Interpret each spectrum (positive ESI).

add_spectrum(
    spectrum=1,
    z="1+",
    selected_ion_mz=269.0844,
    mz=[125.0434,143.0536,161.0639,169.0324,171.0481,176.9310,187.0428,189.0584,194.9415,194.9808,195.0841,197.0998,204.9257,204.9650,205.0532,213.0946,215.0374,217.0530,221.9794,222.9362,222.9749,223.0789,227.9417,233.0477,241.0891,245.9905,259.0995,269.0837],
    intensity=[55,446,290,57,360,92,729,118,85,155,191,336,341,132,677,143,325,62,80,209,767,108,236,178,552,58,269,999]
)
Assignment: Mass differences fit CO to 241.0891, CH2O2 to 223.0789, C2H2O3 to 195.0841. No formula scored well. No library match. Retention 0.5 min.

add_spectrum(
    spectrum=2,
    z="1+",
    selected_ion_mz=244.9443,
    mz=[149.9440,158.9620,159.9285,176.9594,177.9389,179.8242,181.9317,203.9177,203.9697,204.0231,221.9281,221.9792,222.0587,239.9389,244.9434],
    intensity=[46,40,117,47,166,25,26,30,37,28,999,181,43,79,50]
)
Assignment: Likely inorganic or metal-containing ion. (p = 0.80). Retention 0.6 min.

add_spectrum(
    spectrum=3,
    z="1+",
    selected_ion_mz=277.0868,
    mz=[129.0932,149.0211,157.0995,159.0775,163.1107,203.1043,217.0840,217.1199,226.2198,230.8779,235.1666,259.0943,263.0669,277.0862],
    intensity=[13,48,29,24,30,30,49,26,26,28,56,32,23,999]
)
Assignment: Best ion formula, uncertain: C9H18NaO8+. This ion alone may not settle the call. Retention 0.7 min.

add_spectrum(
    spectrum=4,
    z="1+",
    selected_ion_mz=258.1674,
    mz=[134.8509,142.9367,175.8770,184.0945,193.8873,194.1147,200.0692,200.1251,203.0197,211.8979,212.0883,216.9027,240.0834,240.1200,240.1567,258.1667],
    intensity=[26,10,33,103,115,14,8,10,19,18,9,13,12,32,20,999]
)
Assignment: Best ion formula, uncertain: C13H24NO4+. Retention 0.7 min.

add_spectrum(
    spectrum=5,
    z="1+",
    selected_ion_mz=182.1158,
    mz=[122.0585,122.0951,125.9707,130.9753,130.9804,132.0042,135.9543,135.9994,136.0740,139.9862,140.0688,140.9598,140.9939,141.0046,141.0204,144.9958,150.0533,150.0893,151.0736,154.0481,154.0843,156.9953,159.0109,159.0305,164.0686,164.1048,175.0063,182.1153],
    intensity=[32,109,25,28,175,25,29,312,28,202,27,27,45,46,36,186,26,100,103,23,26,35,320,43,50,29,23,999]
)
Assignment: C10H16NO2+; most likely C10H15NO2 as [M+H]+. No structure assigned. Retention 0.7 min.

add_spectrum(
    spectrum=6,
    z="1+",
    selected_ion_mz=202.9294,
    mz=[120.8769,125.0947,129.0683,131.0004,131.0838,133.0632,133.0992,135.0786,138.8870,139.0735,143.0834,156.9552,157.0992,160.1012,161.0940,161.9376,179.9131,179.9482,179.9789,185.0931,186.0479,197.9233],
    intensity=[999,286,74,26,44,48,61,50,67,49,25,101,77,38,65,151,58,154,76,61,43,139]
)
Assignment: Likely inorganic or metal-containing ion. (p = 0.80). Retention 0.7 min.

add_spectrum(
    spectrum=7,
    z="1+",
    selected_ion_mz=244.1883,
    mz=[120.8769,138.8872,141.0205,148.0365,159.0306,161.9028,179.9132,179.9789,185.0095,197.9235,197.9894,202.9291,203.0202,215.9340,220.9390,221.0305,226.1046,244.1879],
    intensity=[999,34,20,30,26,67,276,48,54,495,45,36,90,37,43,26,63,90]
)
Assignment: Best ion formula, uncertain: C13H26NO3+. Some main peaks are unassigned, so the spectrum may be mixed. Retention 0.7 min.

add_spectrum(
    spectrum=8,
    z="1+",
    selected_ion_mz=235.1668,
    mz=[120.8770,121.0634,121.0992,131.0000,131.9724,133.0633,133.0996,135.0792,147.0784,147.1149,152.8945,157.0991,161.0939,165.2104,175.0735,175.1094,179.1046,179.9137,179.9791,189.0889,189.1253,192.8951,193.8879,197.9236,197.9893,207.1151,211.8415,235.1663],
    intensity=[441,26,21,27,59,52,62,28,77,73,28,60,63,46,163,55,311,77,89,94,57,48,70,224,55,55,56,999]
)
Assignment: C15H23O2+; most likely C15H22O2 as [M+H]+. No structure assigned. Retention 0.8 min.

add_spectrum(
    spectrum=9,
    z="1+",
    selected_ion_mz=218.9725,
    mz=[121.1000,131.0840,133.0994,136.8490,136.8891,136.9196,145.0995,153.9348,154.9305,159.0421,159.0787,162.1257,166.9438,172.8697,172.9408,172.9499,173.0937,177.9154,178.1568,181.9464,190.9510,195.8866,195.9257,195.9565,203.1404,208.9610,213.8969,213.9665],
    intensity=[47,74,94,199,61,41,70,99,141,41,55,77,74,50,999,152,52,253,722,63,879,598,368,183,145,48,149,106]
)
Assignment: Likely inorganic or metal-containing ion. (p = 0.65). Retention 0.8 min.

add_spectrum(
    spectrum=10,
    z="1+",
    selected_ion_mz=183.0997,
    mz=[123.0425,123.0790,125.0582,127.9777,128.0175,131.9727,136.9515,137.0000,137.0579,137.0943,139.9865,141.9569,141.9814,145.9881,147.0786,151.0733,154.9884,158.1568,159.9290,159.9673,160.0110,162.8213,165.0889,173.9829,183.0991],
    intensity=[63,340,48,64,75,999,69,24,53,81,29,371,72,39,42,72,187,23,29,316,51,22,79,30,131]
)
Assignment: C10H15O3+; most likely C10H14O3 as [M+H]+. No structure assigned. Some main peaks are unassigned, so the spectrum may be mixed. Retention 0.8 min.

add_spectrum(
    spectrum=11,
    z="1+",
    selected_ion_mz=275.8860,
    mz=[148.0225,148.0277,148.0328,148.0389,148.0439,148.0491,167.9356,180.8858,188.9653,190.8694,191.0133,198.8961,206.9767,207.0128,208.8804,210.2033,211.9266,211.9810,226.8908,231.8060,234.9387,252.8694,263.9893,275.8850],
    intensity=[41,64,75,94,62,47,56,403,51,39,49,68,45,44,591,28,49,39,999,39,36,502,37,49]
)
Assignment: Likely inorganic or metal-containing ion. (p = 0.80). Retention 0.9 min.

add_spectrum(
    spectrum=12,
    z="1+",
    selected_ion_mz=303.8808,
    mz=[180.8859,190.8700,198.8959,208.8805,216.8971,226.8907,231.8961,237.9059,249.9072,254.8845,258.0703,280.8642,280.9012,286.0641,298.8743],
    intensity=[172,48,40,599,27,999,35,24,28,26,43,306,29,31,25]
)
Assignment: Likely inorganic or metal-containing ion. (p = 0.80). Retention 1.0 min.

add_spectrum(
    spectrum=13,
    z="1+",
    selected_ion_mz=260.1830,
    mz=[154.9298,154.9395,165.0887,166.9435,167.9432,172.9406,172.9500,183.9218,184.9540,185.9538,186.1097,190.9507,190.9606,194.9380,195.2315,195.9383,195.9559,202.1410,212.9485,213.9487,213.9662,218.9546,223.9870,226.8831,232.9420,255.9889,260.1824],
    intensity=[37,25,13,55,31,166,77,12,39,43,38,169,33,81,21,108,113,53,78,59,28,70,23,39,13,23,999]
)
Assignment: Best ion formula, uncertain: C13H26NO4+. This spectrum alone may not be enough to confirm it. Retention 1.2 min.

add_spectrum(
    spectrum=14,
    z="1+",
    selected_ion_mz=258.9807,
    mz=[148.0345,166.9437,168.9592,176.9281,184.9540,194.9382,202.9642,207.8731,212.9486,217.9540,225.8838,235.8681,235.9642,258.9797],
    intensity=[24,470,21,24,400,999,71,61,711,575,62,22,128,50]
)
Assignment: Likely inorganic or metal-containing ion. (p = 0.80). Retention 1.6 min.

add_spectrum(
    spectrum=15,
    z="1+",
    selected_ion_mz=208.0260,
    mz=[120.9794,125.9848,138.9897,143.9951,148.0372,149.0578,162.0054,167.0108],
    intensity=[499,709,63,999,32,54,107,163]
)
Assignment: Reads as calcium adduct ion (CaC8H10NO3+). (p = 0.80). Retention 1.8 min.

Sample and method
Mass spectrometer: Orbitrap Fusion
Sample metadata: run type: blank; method: positive mode MS2, Orbitrap Fusion
Dataset: DOM Interlab-LCMS 2021 - lab20
